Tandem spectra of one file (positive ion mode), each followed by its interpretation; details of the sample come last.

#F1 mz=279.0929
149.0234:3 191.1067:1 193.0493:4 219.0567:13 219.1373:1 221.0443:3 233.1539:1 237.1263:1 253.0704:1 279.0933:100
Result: Ion formula C18H16OP+; adduct and structure open. Elutes at 13.5 min.

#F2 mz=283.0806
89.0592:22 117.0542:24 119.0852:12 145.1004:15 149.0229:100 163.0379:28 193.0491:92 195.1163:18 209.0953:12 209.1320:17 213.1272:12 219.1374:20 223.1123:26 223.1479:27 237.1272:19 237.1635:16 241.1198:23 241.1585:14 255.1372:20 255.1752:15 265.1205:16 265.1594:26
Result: Ion C13H15O7+, likely [M+H]+ of C13H14O7; structure open. Elutes at 13.2 min.
Assigned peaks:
m/z 89.0592 C4H9O2+
m/z 117.0542 C5H9O3+
m/z 119.0852 C9H11+
m/z 149.0229 C8H5O3+
m/z 163.0379 C9H7O3+
m/z 193.0491 C10H9O4+ (C3H6O3 lost)

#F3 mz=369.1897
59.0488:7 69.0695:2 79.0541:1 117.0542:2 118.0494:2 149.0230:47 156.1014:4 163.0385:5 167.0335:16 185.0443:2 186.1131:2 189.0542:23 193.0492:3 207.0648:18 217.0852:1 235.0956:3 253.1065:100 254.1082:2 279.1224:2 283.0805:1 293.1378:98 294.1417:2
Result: Ion C19H29O7+, likely [M+H]+ of C19H28O7; structure open. Elutes at 13.1 min.
Assigned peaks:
m/z 59.0488 C3H7O+
m/z 149.0230 C8H5O3+
m/z 163.0385 C9H7O3+
m/z 167.0335 C8H7O4+
m/z 189.0542 C11H9O3+
m/z 207.0648 C11H11O4+
m/z 253.1065 C13H17O5+
m/z 293.1378 C16H21O5+ (C3H8O2 lost)

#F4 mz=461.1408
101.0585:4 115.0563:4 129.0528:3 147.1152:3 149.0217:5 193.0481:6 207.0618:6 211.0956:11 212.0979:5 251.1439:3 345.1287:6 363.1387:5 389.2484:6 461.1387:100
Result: Tentative composition C21H26NaO10+. This scan alone may not settle the call. Elutes at 13.0 min.
Assigned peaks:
m/z 101.0585 C5H9O2+
m/z 129.0528 C4H10NaO3+
m/z 193.0481 C10H9O4+
m/z 207.0618 C9H12NaO4+
m/z 211.0956 C11H15O4+
m/z 345.1287 C17H22NaO6+
m/z 461.1387 precursor
Ranked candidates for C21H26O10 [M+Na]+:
C=C(CO)C(=O)OC1CC(C)(O)C2(O)CCC(C)(C=C3OC(=O)C(COC(C)=O)=C31)O2 (10%)
something else (90%)

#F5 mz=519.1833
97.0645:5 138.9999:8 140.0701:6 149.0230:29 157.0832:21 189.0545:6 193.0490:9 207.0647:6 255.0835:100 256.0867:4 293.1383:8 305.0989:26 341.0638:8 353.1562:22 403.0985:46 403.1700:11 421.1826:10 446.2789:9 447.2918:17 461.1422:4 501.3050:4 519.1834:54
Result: Ion C24H32NaO11+, likely [M+Na]+ of C24H32O11; structure open. Class: Carboxylic acids and derivatives. This scan alone may not settle the call. Elutes at 13.5 min.
Assigned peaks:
m/z 97.0645 C6H9O+
m/z 138.9999 C4H4NaO4+
m/z 149.0230 C8H5O3+
m/z 157.0832 C6H14NaO3+
m/z 189.0545 C11H9O3+
m/z 193.0490 C10H9O4+
m/z 207.0647 C11H11O4+
m/z 255.0835 C10H16NaO6+
m/z 293.1383 C16H21O5+
m/z 305.0989 C14H18NaO6+
m/z 353.1562 C16H26NaO7+
m/z 403.0985 C18H20NaO9+
m/z 421.1826 C20H30NaO8+ (C4H2O3 lost)
m/z 519.1834 precursor

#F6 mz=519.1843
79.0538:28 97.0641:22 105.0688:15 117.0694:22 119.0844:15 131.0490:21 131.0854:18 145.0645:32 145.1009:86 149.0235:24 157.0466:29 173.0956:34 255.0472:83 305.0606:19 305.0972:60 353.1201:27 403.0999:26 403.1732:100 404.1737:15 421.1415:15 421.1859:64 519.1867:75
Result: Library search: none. Formula: undetermined. By mass alone: 145.1009 C11H13+, 131.0854 C10H11+, 117.0694 C9H9+, 97.0641 C6H9O+, 79.0538 C6H7+. Elutes at 13.9 min.

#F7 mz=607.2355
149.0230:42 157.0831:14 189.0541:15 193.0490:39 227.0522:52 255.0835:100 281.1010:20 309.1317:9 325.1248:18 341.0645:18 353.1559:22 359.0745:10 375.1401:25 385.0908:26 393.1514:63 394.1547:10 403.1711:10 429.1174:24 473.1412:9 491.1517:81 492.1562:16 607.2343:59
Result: Ion C28H40NaO13+, likely [M+Na]+ of C28H40O13; structure open. Elutes at 13.7 min.
Assigned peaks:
m/z 149.0230 C8H5O3+
m/z 157.0831 C6H14NaO3+
m/z 189.0541 C11H9O3+
m/z 193.0490 C10H9O4+
m/z 227.0522 C8H12NaO6+
m/z 255.0835 C10H16NaO6+
m/z 281.1010 C14H17O6+
m/z 309.1317 C16H21O6+
m/z 325.1248 C14H22NaO7+
m/z 353.1559 C16H26NaO7+
m/z 375.1401 C18H24NaO7+
m/z 393.1514 C18H26NaO8+
m/z 403.1711 C20H28NaO7+
m/z 473.1412 C22H26NaO10+
m/z 491.1517 C22H28NaO11+
m/z 607.2343 precursor

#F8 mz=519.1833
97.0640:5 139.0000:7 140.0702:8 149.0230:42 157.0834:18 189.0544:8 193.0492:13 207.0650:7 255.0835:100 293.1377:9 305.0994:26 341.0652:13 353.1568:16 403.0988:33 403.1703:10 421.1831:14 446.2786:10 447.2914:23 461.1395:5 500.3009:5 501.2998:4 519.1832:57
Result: Ion C24H32NaO11+, likely [M+Na]+ of C24H32O11; structure open. Class: Carboxylic acids and derivatives. This scan alone may not settle the call. Elutes at 13.5 min.
Assigned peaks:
m/z 97.0640 C6H9O+
m/z 139.0000 C4H4NaO4+
m/z 149.0230 C8H5O3+
m/z 157.0834 C6H14NaO3+
m/z 189.0544 C11H9O3+
m/z 193.0492 C10H9O4+
m/z 207.0650 C11H11O4+
m/z 255.0835 C10H16NaO6+
m/z 293.1377 C16H21O5+
m/z 305.0994 C14H18NaO6+
m/z 353.1568 C16H26NaO7+
m/z 403.0988 C18H20NaO9+
m/z 403.1703 C20H28NaO7+
m/z 461.1395 C21H26NaO10+ (C3H6O lost)
m/z 519.1832 precursor

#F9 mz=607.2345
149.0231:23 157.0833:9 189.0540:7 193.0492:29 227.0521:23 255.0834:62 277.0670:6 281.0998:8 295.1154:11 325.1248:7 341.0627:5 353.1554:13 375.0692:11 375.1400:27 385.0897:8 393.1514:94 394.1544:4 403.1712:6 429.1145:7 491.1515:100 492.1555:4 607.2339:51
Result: Ion C28H40NaO13+, likely [M+Na]+ of C28H40O13; structure open. Elutes at 13.5 min.
Assigned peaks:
m/z 149.0231 C8H5O3+
m/z 157.0833 C6H14NaO3+
m/z 189.0540 C11H9O3+
m/z 193.0492 C10H9O4+
m/z 227.0521 C8H12NaO6+
m/z 255.0834 C10H16NaO6+
m/z 277.0670 C12H14NaO6+
m/z 325.1248 C14H22NaO7+
m/z 341.0627 C16H14NaO7+
m/z 353.1554 C16H26NaO7+
m/z 375.1400 C18H24NaO7+
m/z 393.1514 C18H26NaO8+
m/z 403.1712 C20H28NaO7+
m/z 429.1145 C20H22NaO9+
m/z 491.1515 C22H28NaO11+
m/z 607.2339 precursor

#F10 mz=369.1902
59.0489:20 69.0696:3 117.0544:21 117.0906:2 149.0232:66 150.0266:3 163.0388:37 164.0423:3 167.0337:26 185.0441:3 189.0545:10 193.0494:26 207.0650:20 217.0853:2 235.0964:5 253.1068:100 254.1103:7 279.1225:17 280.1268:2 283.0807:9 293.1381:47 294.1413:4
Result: Ion C19H29O7+, likely [M+H]+ of C19H28O7; structure open. Elutes at 13.2 min.
Assigned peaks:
m/z 59.0489 C3H7O+
m/z 117.0544 C5H9O3+
m/z 149.0232 C8H5O3+
m/z 163.0388 C9H7O3+
m/z 167.0337 C8H7O4+
m/z 189.0545 C11H9O3+
m/z 193.0494 C10H9O4+
m/z 207.0650 C11H11O4+
m/z 235.0964 C13H15O4+
m/z 253.1068 C13H17O5+
m/z 279.1225 C15H19O5+ (C4H10O2 lost)
m/z 283.0807 C13H15O7+ (C6H14 lost)
m/z 293.1381 C16H21O5+ (C3H8O2 lost)

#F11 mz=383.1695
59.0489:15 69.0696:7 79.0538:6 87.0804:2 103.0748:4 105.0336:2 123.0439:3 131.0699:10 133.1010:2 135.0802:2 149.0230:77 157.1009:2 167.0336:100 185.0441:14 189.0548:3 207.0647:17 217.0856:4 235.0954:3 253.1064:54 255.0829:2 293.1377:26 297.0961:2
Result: Ion C19H27O8+, likely [M+H]+ of C19H26O8; structure open. Class: Benzene and substituted derivatives. Elutes at 13.4 min.
Assigned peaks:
m/z 59.0489 C3H7O+
m/z 69.0696 C5H9+
m/z 79.0538 C6H7+
m/z 131.0699 C6H11O3+
m/z 149.0230 C8H5O3+
m/z 167.0336 C8H7O4+
m/z 185.0441 C8H9O5+
m/z 207.0647 C11H11O4+
m/z 253.1064 C13H17O5+
m/z 293.1377 C16H21O5+ (C3H6O3 lost)

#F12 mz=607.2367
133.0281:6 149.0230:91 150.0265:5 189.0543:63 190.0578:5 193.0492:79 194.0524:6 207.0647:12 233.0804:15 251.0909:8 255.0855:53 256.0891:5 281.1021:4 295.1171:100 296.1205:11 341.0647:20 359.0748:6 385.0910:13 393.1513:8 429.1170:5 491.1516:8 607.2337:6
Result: Tentative composition C28H40NaO13+. This scan alone may not settle the call. Elutes at 13.4 min.
Assigned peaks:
m/z 133.0281 C8H5O2+
m/z 149.0230 C8H5O3+
m/z 189.0543 C11H9O3+
m/z 193.0492 C10H9O4+
m/z 207.0647 C11H11O4+
m/z 233.0804 C13H13O4+
m/z 251.0909 C13H15O5+
m/z 255.0855 C12H15O6+
m/z 295.1171 C15H19O6+
m/z 393.1513 C18H26NaO8+
m/z 491.1516 C22H28NaO11+
m/z 607.2337 precursor

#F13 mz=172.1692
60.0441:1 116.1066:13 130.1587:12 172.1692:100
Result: [M+H]+ of C10H21NO, probably N,N-Dibutylacetamide, CCCCN(CCCC)C(C)=O. Elutes at 13.2 min.
Assigned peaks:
m/z 60.0441 C2H6NO+
m/z 116.1066 C6H14NO+ (piece *N(CCCC)C(C)=O)
m/z 130.1587 C8H20N+ (C2H2O lost)
m/z 172.1692 precursor
Ranked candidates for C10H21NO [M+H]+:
N,N-Dibutylacetamide, CCCCN(CCCC)C(C)=O (71%)
something else (29%)

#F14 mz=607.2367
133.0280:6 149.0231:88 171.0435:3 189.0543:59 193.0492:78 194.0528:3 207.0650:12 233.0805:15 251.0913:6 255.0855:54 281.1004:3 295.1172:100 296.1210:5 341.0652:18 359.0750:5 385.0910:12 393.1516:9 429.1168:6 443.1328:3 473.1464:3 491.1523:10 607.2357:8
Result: Tentative composition C28H40NaO13+. This scan alone may not settle the call. Elutes at 13.4 min.
Assigned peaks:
m/z 133.0280 C8H5O2+
m/z 149.0231 C8H5O3+
m/z 189.0543 C11H9O3+
m/z 193.0492 C10H9O4+
m/z 207.0650 C11H11O4+
m/z 233.0805 C13H13O4+
m/z 251.0913 C13H15O5+
m/z 255.0855 C12H15O6+
m/z 295.1172 C15H19O6+
m/z 393.1516 C18H26NaO8+
m/z 491.1523 C22H28NaO11+
m/z 607.2357 precursor

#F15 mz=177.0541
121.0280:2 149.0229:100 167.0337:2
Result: [M+H-H2O]+ of C10H10O4; best candidate, uncertain: Monoethyl phthalate, CCOC(=O)c1ccccc1C(=O)O. Elutes at 13.9 min.
Assigned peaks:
m/z 149.0229 C8H5O3+ (C2H4 lost)
Ranked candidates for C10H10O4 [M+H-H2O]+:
Monoethyl phthalate, CCOC(=O)c1ccccc1C(=O)O (63%)
something else (37%)

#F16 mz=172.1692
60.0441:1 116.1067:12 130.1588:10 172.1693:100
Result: [M+H]+ of C10H21NO, probably N,N-Dibutylacetamide, CCCCN(CCCC)C(C)=O. Elutes at 13.0 min.
Assigned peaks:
m/z 60.0441 C2H6NO+
m/z 116.1067 C6H14NO+ (piece *N(CCCC)C(C)=O)
m/z 130.1588 C8H20N+ (C2H2O lost)
m/z 172.1693 precursor
Ranked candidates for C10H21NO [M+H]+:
N,N-Dibutylacetamide, CCCCN(CCCC)C(C)=O (71%)
something else (29%)

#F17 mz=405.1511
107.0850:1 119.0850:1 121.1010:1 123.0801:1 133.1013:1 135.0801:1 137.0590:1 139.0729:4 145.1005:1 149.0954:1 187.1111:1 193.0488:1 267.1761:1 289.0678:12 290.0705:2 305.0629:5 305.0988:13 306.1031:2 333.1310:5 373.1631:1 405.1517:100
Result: Ion C19H26NaO8+, likely [M+Na]+ of C19H26O8; structure open. Elutes at 13.2 min.
Assigned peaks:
m/z 107.0850 C8H11+
m/z 119.0850 C9H11+
m/z 121.1010 C9H13+
m/z 123.0801 C8H11O+
m/z 133.1013 C10H13+
m/z 135.0801 C9H11O+
m/z 137.0590 C8H9O2+
m/z 139.0729 C6H12NaO2+
m/z 145.1005 C11H13+
m/z 149.0954 C10H13O+
m/z 187.1111 C13H15O+
m/z 193.0488 C10H9O4+
m/z 289.0678 C13H14NaO6+
m/z 305.0629 C13H14NaO7+
m/z 305.0988 C14H18NaO6+
m/z 405.1517 precursor

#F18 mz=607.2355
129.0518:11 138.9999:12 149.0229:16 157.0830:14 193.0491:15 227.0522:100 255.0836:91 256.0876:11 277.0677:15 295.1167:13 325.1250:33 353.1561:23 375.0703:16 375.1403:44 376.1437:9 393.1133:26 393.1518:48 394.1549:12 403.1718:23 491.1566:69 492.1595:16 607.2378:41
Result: Tentative composition C28H40NaO13+. This scan alone may not settle the call. Elutes at 14.0 min.
Assigned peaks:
m/z 129.0518 C4H10NaO3+
m/z 138.9999 C4H4NaO4+
m/z 149.0229 C8H5O3+
m/z 157.0830 C6H14NaO3+
m/z 193.0491 C10H9O4+
m/z 227.0522 C8H12NaO6+
m/z 255.0836 C10H16NaO6+
m/z 277.0677 C12H14NaO6+
m/z 295.1167 C15H19O6+
m/z 325.1250 C14H22NaO7+
m/z 353.1561 C16H26NaO7+
m/z 375.1403 C18H24NaO7+
m/z 393.1133 C17H22NaO9+
m/z 393.1518 C18H26NaO8+
m/z 403.1718 C20H28NaO7+
m/z 607.2378 precursor

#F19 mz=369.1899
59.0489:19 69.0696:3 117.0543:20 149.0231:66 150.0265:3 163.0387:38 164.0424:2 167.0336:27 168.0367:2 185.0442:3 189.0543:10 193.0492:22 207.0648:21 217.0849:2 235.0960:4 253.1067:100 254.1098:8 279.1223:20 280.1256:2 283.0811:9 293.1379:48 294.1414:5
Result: Ion C19H29O7+, likely [M+H]+ of C19H28O7; structure open. Elutes at 13.2 min.
Assigned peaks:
m/z 59.0489 C3H7O+
m/z 117.0543 C5H9O3+
m/z 149.0231 C8H5O3+
m/z 163.0387 C9H7O3+
m/z 167.0336 C8H7O4+
m/z 189.0543 C11H9O3+
m/z 193.0492 C10H9O4+
m/z 207.0648 C11H11O4+
m/z 235.0960 C13H15O4+
m/z 253.1067 C13H17O5+
m/z 279.1223 C15H19O5+ (C4H10O2 lost)
m/z 283.0811 C13H15O7+ (C6H14 lost)
m/z 293.1379 C16H21O5+ (C3H8O2 lost)

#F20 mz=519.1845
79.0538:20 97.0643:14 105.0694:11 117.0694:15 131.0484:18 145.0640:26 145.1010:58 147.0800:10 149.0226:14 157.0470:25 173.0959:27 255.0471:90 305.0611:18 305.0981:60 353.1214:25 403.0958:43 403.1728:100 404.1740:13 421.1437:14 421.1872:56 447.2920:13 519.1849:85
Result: Tentative composition C24H32NaO11+. This scan alone may not settle the call. Elutes at 13.9 min.
Assigned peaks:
m/z 79.0538 C6H7+
m/z 97.0643 C6H9O+
m/z 105.0694 C8H9+
m/z 117.0694 C9H9+
m/z 131.0484 C9H7O+
m/z 145.0640 C10H9O+
m/z 145.1010 C11H13+
m/z 147.0800 C10H11O+
m/z 149.0226 C8H5O3+
m/z 157.0470 C5H10NaO4+
m/z 173.0959 C12H13O+
m/z 255.0471 C9H12NaO7+
m/z 305.0981 C14H18NaO6+
m/z 353.1214 C17H21O8+
m/z 519.1849 precursor

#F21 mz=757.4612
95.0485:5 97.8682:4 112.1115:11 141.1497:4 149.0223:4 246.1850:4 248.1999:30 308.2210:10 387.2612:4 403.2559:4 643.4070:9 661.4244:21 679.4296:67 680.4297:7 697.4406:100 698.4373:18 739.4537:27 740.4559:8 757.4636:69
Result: Tentative composition C42H65N2O10+. This scan alone may not settle the call. Elutes at 13.7 min.
Assigned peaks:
m/z 95.0485 C6H7O+
m/z 112.1115 C7H14N+
m/z 149.0223 C8H5O3+
m/z 246.1850 C16H24NO+
m/z 248.1999 C16H26NO+
m/z 308.2210 C18H30NO3+
m/z 643.4070 C40H55N2O5+
m/z 679.4296 C40H59N2O7+ (C2H6O3 lost)
m/z 697.4406 C40H61N2O8+ (C2H4O2 lost)
m/z 698.4373 C41H62O9+•
m/z 757.4636 precursor

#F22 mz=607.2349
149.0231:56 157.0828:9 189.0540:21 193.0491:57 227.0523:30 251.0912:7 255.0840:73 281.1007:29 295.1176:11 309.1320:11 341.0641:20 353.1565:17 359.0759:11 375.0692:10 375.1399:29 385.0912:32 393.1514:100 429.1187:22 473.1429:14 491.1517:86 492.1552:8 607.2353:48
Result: Ion C28H40NaO13+, likely [M+Na]+ of C28H40O13; structure open. Elutes at 13.5 min.
Assigned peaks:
m/z 149.0231 C8H5O3+
m/z 157.0828 C6H14NaO3+
m/z 189.0540 C11H9O3+
m/z 193.0491 C10H9O4+
m/z 227.0523 C8H12NaO6+
m/z 251.0912 C13H15O5+
m/z 255.0840 C10H16NaO6+
m/z 281.1007 C14H17O6+
m/z 295.1176 C15H19O6+
m/z 309.1320 C16H21O6+
m/z 353.1565 C16H26NaO7+
m/z 375.1399 C18H24NaO7+
m/z 393.1514 C18H26NaO8+
m/z 491.1517 C22H28NaO11+
m/z 607.2353 precursor

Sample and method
Source given for the study: environmental samples
MS platform: Q Exactive
Preparation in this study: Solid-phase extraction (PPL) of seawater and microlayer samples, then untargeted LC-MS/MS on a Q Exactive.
This injection: material: dissolved organic matter; extract: solid-phase extraction (PPL); setting: seaspray mesocosm
Project: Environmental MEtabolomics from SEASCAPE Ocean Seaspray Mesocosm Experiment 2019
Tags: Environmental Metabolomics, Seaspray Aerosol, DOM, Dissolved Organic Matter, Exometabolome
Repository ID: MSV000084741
